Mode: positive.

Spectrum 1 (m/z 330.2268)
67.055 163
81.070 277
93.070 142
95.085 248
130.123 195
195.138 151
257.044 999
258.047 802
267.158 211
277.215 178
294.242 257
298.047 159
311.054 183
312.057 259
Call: The ion is C17H32NO5+. A better scan would help confirm this. Some main peaks are unassigned, so the spectrum may be mixed. RT = 3.0 min

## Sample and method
Source given for the study: environmental samples
Mass spectrometer: Q Exactive
Preparation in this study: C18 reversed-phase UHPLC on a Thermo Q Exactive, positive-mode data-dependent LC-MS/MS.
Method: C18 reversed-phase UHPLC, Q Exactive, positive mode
Title: EMP 500 Metabolomics
Accession: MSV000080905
